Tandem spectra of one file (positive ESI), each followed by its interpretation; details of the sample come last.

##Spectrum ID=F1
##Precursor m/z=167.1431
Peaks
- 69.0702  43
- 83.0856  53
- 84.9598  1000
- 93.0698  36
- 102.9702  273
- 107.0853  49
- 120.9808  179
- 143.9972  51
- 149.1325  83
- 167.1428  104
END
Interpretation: Ion formula C11H19O+; adduct and structure open. Much of the strong signal is not assigned to this ion. Eluted at 4.4 min.

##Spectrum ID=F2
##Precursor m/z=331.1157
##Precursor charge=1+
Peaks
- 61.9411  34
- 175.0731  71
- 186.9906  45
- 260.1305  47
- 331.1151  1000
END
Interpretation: Tentative composition C16H20NaO6+. Another ion of the same compound would help confirm this. Eluted at 4.5 min.

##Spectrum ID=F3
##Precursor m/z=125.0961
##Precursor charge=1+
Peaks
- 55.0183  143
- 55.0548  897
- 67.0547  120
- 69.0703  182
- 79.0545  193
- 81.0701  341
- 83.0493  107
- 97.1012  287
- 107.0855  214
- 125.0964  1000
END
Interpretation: Likely formula C8H12O ([M+H]+, ion C8H13O+). Confidence 0.78. Eluted at 4.6 min.
Peak formulas, by exact mass: m/z 55.0183 C3H3O+ (C5H10 lost) | m/z 55.0548 C4H7+ (C4H6O lost) | m/z 67.0547 C5H7+ (C3H6O lost) | m/z 69.0703 C5H9+ (C3H4O lost) | m/z 79.0545 C6H7+ (C2H6O lost) | m/z 81.0701 C6H9+ (C2H4O lost) | m/z 83.0493 C5H7O+ (C3H6 lost) | m/z 97.1012 C7H13+ (CO lost) | m/z 107.0855 C8H11+ (H2O lost) | m/z 125.0964 C8H13O+ precursor

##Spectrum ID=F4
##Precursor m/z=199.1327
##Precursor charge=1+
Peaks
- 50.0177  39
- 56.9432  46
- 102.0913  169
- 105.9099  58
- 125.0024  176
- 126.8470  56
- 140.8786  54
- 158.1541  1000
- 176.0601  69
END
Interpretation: Ion formula C11H19O3+; adduct and structure open. This scan alone may not settle the call. Much of the strong signal is not assigned to this ion. Eluted at 4.6 min.

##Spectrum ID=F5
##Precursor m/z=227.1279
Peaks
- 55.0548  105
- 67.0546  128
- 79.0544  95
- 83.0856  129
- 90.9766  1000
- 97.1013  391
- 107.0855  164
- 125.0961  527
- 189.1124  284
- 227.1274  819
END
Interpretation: Ion formula C12H19O4+; adduct and structure open. Confidence 0.99. Eluted at 4.6 min.
Peak formulas, by exact mass: m/z 55.0548 C4H7+ | m/z 67.0546 C5H7+ | m/z 79.0544 C6H7+ | m/z 83.0856 C6H11+ | m/z 97.1013 C7H13+ | m/z 107.0855 C8H11+ | m/z 125.0961 C8H13O+ | m/z 189.1124 C9H17O4+ (C3H2 lost) | m/z 227.1274 C12H19O4+ precursor

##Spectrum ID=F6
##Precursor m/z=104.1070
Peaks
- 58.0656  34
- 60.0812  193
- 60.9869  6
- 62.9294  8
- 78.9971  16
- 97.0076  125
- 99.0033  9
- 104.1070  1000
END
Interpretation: Likely Choline, C[N+](C)(C)CCO or a close isomer (C5H14NO, [M]+). Confidence 0.75. Eluted at 4.7 min.
Peak formulas, by exact mass: m/z 58.0656 C3H8N+ (C2H6O lost) | m/z 60.0812 C3H10N+ (C2H4O lost) | m/z 104.1070 C5H14NO+ precursor
Ranked candidates for C5H14NO [M]+: Choline, C[N+](C)(C)CCO, p=50% | not listed, p=50%

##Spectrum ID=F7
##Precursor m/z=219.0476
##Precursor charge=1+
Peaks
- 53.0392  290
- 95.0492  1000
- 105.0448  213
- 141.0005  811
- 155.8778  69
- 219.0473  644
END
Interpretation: Likely Diphenylsulfone, O=S(=O)(c1ccccc1)c1ccccc1 (C12H10O2S, [M+H]+). Confidence 0.90. Eluted at 4.8 min.
Peak formulas, by exact mass: m/z 53.0392 C4H5+ | m/z 95.0492 C6H7O+ | m/z 141.0005 C6H5O2S+ (*S(=O)(=O)c1ccccc1) | m/z 219.0473 C12H11O2S+ precursor
Ranked candidates for C12H10O2S [M+H]+: Diphenylsulfone, O=S(=O)(c1ccccc1)c1ccccc1, p=90% | not listed, p=10%

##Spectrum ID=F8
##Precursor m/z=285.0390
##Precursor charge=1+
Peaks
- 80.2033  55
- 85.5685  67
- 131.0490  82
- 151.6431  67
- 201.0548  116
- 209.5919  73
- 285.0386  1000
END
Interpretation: Ion formula C15H9O6+; adduct and structure open. This scan alone may not settle the call. Eluted at 4.9 min.

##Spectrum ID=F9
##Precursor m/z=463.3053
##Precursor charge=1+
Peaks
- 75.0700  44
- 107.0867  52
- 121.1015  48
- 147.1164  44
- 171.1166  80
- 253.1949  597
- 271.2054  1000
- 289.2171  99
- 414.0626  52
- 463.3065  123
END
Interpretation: Likely formula C27H42O6 ([M+H]+, ion C27H43O6+). Confidence 0.85. Eluted at 5.0 min.
Peak formulas, by exact mass: m/z 121.1015 C9H13+ | m/z 147.1164 C11H15+ | m/z 171.1166 C13H15+ | m/z 253.1949 C19H25+ | m/z 271.2054 C19H27O+ | m/z 289.2171 C19H29O2+ | m/z 463.3065 C27H43O6+ precursor

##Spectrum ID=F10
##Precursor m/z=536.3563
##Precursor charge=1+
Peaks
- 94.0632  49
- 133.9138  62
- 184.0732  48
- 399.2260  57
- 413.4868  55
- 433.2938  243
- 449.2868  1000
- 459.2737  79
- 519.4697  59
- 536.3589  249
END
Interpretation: Tentative composition C30H50NO7+. This scan alone may not settle the call. Eluted at 5.2 min.

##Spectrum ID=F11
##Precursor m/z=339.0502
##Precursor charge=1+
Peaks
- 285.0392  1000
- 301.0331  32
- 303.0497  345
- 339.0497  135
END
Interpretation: Tentative composition C18H11O7+. Confidence 0.89. Eluted at 5.2 min.
Peak formulas, by exact mass: m/z 285.0392 C15H9O6+ (C3H2O lost) | m/z 339.0497 C18H11O7+ precursor

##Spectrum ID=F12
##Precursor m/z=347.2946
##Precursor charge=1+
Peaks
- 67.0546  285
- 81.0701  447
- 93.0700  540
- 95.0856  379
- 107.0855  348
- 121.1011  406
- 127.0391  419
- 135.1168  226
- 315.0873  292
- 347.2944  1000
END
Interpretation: A weak lead: FA 23:4, C23H38O2, [M+H]+. Confidence 0.51. Eluted at 5.2 min.
Peak formulas, by exact mass: m/z 67.0546 C5H7+ | m/z 81.0701 C6H9+ | m/z 93.0700 C7H9+ | m/z 95.0856 C7H11+ | m/z 107.0855 C8H11+ | m/z 121.1011 C9H13+ | m/z 135.1168 C10H15+ | m/z 347.2944 C23H39O2+ precursor

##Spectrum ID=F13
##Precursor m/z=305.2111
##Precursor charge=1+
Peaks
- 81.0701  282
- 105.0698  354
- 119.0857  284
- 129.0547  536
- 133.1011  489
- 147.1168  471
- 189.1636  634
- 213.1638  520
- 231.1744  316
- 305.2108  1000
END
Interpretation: A weak lead: MG 16:4, C19H30O4, [M+H-H2O]+. Confidence 0.62. Eluted at 5.3 min.
Peak formulas, by exact mass: m/z 81.0701 C6H9+ | m/z 105.0698 C8H9+ | m/z 119.0857 C9H11+ | m/z 129.0547 C6H9O3+ | m/z 133.1011 C10H13+ | m/z 147.1168 C11H15+ | m/z 189.1636 C14H21+ | m/z 213.1638 C16H21+ (C3H8O3 lost) | m/z 231.1744 C16H23O+ (C3H6O2 lost) | m/z 305.2108 C19H29O3+ precursor

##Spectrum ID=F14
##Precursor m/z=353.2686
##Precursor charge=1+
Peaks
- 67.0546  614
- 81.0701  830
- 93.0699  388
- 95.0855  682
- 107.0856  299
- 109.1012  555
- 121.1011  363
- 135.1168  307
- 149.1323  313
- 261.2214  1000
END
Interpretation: A weak lead: MG 18:3, C21H36O4, [M+H]+. Confidence 0.57. Eluted at 5.3 min.
Peak formulas, by exact mass: m/z 67.0546 C5H7+ | m/z 81.0701 C6H9+ | m/z 93.0699 C7H9+ | m/z 95.0855 C7H11+ | m/z 107.0856 C8H11+ | m/z 109.1012 C8H13+ | m/z 121.1011 C9H13+ | m/z 135.1168 C10H15+ | m/z 149.1323 C11H17+ | m/z 261.2214 C18H29O+ (C3H8O3 lost)

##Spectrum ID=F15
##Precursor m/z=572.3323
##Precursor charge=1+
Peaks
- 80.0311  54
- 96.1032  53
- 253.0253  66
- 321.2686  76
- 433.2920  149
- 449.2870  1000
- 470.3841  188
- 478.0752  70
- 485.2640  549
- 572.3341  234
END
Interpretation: Ranked ion formulas (unconfirmed): C27H52NNaO8P+ (76% of fragment height). Eluted at 5.4 min.

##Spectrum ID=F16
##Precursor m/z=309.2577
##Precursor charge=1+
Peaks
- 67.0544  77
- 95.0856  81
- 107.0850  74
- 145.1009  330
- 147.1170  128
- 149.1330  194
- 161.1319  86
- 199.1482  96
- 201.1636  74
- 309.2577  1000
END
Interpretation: Tentative composition C23H33+. Confidence 0.58. Eluted at 5.5 min.
Peak formulas, by exact mass: m/z 67.0544 C5H7+ | m/z 95.0856 C7H11+ | m/z 107.0850 C8H11+ | m/z 145.1009 C11H13+ | m/z 147.1170 C11H15+ | m/z 149.1330 C11H17+ | m/z 161.1319 C12H17+ | m/z 199.1482 C15H19+ | m/z 201.1636 C15H21+ | m/z 309.2577 C23H33+ precursor

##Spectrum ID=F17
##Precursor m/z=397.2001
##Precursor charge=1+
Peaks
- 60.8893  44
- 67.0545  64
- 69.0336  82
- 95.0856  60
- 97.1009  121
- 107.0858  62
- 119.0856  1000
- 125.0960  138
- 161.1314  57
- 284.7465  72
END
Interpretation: Ranked ion formulas (unconfirmed): C24H29O5+ (79% of fragment height). By mass alone: 125.0960 C8H13O+, 119.0856 C9H11+, 107.0858 C8H11+, 97.1009 C7H13+, 95.0856 C7H11+, 69.0336 C4H5O+, 67.0545 C5H7+. Eluted at 5.6 min.

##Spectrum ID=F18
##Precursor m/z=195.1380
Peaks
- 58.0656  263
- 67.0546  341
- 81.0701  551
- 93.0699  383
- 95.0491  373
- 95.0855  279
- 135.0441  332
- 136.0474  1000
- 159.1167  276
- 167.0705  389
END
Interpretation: Ion formula C12H19O2+; adduct and structure open. Confidence 1.00. Eluted at 5.7 min.
Peak formulas, by exact mass: m/z 67.0546 C5H7+ | m/z 81.0701 C6H9+ | m/z 93.0699 C7H9+ | m/z 95.0491 C6H7O+ | m/z 95.0855 C7H11+ | m/z 159.1167 C12H15+ (2 H2O lost)

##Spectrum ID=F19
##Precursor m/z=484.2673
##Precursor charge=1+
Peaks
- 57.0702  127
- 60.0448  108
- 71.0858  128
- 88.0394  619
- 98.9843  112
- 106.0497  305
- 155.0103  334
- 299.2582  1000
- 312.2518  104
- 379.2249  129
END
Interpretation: A weak lead: LPS 15:0, C21H42NO9P, [M+H]+. Confidence 0.59. Eluted at 5.7 min.
Peak formulas, by exact mass: m/z 57.0702 C4H9+ | m/z 60.0448 C2H6NO+ | m/z 71.0858 C5H11+ | m/z 88.0394 C3H6NO2+ | m/z 98.9843 H4O4P+ | m/z 106.0497 C3H8NO3+ | m/z 155.0103 C3H8O5P+ | m/z 299.2582 C18H35O3+ | m/z 379.2249 C18H36O6P+

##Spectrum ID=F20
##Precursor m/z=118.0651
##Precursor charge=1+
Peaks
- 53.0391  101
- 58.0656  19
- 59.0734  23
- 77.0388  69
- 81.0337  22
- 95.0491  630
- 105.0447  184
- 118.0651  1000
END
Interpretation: Tentative composition C8H8N+. Eluted at 5.8 min.

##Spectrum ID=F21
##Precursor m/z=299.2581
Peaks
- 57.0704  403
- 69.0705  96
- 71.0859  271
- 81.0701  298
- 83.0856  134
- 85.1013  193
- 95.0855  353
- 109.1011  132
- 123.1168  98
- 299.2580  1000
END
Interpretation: A weak lead: MG 15:0, C18H36O4, [M+H-H2O]+. Confidence 0.51. Eluted at 5.8 min.
Peak formulas, by exact mass: m/z 57.0704 C4H9+ | m/z 69.0705 C5H9+ | m/z 71.0859 C5H11+ | m/z 81.0701 C6H9+ | m/z 83.0856 C6H11+ | m/z 85.1013 C6H13+ | m/z 95.0855 C7H11+ | m/z 109.1011 C8H13+ | m/z 123.1168 C9H15+ | m/z 299.2580 C18H35O3+ precursor

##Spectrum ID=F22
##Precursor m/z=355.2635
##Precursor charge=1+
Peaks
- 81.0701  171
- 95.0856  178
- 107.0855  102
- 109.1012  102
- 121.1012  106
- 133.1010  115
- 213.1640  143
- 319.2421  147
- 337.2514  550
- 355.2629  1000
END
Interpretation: Likely formula C24H38O4 ([M+H-2H2O]+, ion C24H35O2+). Class: Steroids and steroid derivatives. Confidence 0.80. Eluted at 5.8 min.
Peak formulas, by exact mass: m/z 81.0701 C6H9+ | m/z 95.0856 C7H11+ | m/z 107.0855 C8H11+ | m/z 109.1012 C8H13+ | m/z 121.1012 C9H13+ | m/z 133.1010 C10H13+ | m/z 213.1640 C16H21+ | m/z 319.2421 C24H31+ (2 H2O lost) | m/z 355.2629 C24H35O2+ precursor
Ranked candidates for C24H38O4 [M+H-2H2O]+: 12alpha-hydroxy-3-oxo-5beta-cholan-24-oate, CC(CCC(=O)O)C1CCC2C3CCC4CC(=O)CCC4(C)C3CC(O)C12C, p=25% | 7alpha-hydroxy-3-oxo-5beta-cholan-24-oate, CC(CCC(=O)O)C1CCC2C3C(O)CC4CC(=O)CCC4(C)C3CCC12C, p=4% | CC(CCC=O)C1CCC2C3C(O)CC4CC(=O)CCC4(C)C3CC(O)C12C (in silico), p=3% | not listed, p=68%

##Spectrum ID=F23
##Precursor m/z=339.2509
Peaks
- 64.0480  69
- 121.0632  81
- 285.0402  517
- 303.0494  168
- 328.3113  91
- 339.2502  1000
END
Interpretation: Tentative composition C18H36NaO4+. Eluted at 5.9 min.

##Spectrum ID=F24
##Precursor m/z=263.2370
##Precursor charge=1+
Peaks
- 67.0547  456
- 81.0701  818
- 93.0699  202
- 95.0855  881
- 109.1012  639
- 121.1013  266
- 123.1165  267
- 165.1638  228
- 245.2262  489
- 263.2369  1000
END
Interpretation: Ion formula C18H31O+; adduct and structure open. Confidence 1.00. Eluted at 5.9 min.
Peak formulas, by exact mass: m/z 67.0547 C5H7+ | m/z 81.0701 C6H9+ | m/z 93.0699 C7H9+ | m/z 95.0855 C7H11+ | m/z 109.1012 C8H13+ | m/z 121.1013 C9H13+ | m/z 123.1165 C9H15+ | m/z 165.1638 C12H21+ (C6H10O lost) | m/z 245.2262 C18H29+ (H2O lost) | m/z 263.2369 C18H31O+ precursor

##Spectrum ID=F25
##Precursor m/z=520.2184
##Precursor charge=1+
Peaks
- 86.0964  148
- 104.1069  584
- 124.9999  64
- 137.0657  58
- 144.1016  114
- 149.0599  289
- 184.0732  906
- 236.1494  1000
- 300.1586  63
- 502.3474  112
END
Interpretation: Ranked ion formulas (unconfirmed): C26H34NO10+ (76% of fragment height). Under C26H34NO10+: main product ions: 300.1586 C18H22NO3+, 236.1494 C10H22NO5+, 149.0599 C9H9O2+. Eluted at 6.0 min.

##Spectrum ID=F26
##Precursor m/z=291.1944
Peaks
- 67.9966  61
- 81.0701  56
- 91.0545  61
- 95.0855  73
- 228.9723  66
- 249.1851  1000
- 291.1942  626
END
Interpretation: Tentative composition C18H27O3+. This scan alone may not settle the call. Confidence 0.54. Eluted at 6.1 min.
Peak formulas, by exact mass: m/z 81.0701 C6H9+ | m/z 91.0545 C7H7+ | m/z 95.0855 C7H11+ | m/z 249.1851 C16H25O2+ (C2H2O lost) | m/z 291.1942 C18H27O3+ precursor

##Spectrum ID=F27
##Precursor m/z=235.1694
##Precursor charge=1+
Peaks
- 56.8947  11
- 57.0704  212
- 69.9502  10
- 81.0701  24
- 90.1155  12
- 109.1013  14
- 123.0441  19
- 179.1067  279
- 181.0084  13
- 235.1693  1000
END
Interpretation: Likely 3,5-Ditert-butyl-4-hydroxybenzaldehyde, CC(C)(C)c1cc(C=O)cc(C(C)(C)C)c1O (C15H22O2, [M+H]+). Confidence 0.88. Eluted at 6.3 min.
Peak formulas, by exact mass: m/z 57.0704 C4H9+ (*C(C)(C)C) | m/z 81.0701 C6H9+ | m/z 109.1013 C8H13+ | m/z 123.0441 C7H7O2+ | m/z 179.1067 C11H15O2+ (*c1cc(C=O)cc(C(C)(C)C)c1O) | m/z 235.1693 C15H23O2+ precursor
Ranked candidates for C15H22O2 [M+H]+: 3,5-Ditert-butyl-4-hydroxybenzaldehyde, CC(C)(C)c1cc(C=O)cc(C(C)(C)C)c1O, p=88% | 3,5-Di-tert-butylsalicylaldehyde, CC(C)(C)c1cc(C=O)c(O)c(C(C)(C)C)c1, p=6% | not listed, p=6%

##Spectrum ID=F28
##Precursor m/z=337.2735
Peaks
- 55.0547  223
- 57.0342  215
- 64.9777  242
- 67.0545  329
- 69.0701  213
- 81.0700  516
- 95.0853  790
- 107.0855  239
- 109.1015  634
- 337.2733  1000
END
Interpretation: A weak lead: MG 18:2, C21H38O4, [M+H-H2O]+. Confidence 0.69. Eluted at 6.4 min.
Peak formulas, by exact mass: m/z 55.0547 C4H7+ | m/z 57.0342 C3H5O+ | m/z 67.0545 C5H7+ | m/z 69.0701 C5H9+ | m/z 81.0700 C6H9+ | m/z 95.0853 C7H11+ | m/z 107.0855 C8H11+ | m/z 109.1015 C8H13+ | m/z 337.2733 C21H37O3+ precursor

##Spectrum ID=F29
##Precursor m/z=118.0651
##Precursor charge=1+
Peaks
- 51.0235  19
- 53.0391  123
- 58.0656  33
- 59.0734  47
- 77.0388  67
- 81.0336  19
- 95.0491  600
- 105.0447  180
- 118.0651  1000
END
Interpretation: Tentative composition C8H8N+. Eluted at 6.5 min.

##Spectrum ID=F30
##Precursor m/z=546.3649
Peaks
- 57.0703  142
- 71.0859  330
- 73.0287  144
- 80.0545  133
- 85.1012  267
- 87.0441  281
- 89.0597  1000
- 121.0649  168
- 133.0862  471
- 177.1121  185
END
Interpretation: Likely formula C28H48O9 ([M+NH4]+, ion C28H52NO9+). Confidence 0.71. Eluted at 6.6 min.
Peak formulas, by exact mass: m/z 57.0703 C4H9+ | m/z 71.0859 C5H11+ | m/z 73.0287 C3H5O2+ | m/z 85.1012 C6H13+ | m/z 87.0441 C4H7O2+ | m/z 89.0597 C4H9O2+ | m/z 121.0649 C8H9O+ | m/z 133.0862 C6H13O3+ | m/z 177.1121 C8H17O4+

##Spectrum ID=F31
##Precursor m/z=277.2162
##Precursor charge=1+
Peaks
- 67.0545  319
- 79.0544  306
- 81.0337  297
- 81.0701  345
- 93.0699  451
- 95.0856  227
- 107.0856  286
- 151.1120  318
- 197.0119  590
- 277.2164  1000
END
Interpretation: Ion formula C18H29O2+; adduct and structure open. Confidence 1.00. Eluted at 6.6 min.
Peak formulas, by exact mass: m/z 67.0545 C5H7+ | m/z 79.0544 C6H7+ | m/z 81.0337 C5H5O+ | m/z 81.0701 C6H9+ | m/z 93.0699 C7H9+ | m/z 95.0856 C7H11+ | m/z 107.0856 C8H11+ | m/z 151.1120 C10H15O+ | m/z 277.2164 C18H29O2+ precursor

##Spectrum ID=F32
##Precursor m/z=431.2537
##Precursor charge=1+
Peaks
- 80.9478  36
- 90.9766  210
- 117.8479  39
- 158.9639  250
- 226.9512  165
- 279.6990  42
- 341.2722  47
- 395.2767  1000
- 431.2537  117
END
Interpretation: Tentative composition C20H41NaO6P+. Another ion of the same compound would help confirm this. Much of the strong signal is not assigned to this ion. Eluted at 6.7 min.

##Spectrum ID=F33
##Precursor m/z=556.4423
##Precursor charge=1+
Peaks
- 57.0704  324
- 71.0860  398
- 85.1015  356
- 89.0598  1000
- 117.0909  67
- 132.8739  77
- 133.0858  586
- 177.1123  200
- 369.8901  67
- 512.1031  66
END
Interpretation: Likely Octaethylene glycol monododecyl ether, CCCCCCCCCCCCOCCOCCOCCOCCOCCOCCOCCOCCO or a close isomer (C28H58O9, [M+NH4]+). Confidence 0.74. Eluted at 6.7 min.
Peak formulas, by exact mass: m/z 57.0704 C4H9+ | m/z 71.0860 C5H11+ | m/z 85.1015 C6H13+ | m/z 89.0598 C4H9O2+ | m/z 117.0909 C6H13O2+ | m/z 133.0858 C6H13O3+ | m/z 177.1123 C8H17O4+
Ranked candidates for C28H58O9 [M+NH4]+: Octaethylene glycol monododecyl ether, CCCCCCCCCCCCOCCOCCOCCOCCOCCOCCOCCOCCO, p=74% | not listed, p=26%

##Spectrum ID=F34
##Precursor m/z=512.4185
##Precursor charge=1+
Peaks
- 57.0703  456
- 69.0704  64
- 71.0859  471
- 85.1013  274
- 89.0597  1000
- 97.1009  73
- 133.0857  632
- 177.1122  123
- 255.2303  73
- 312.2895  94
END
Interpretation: By mass alone: 133.0857 C6H13O3+, 97.1009 C7H13+, 89.0597 C4H9O2+, 85.1013 C6H13+, 71.0859 C5H11+, 69.0704 C5H9+, 57.0703 C4H9+. Eluted at 6.7 min.

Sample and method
Instrument: Q Exactive
Study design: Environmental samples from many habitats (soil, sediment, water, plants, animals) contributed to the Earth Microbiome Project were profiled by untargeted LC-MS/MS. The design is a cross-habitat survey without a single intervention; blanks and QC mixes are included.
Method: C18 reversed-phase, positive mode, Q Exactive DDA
Run type: pooled QC
Project: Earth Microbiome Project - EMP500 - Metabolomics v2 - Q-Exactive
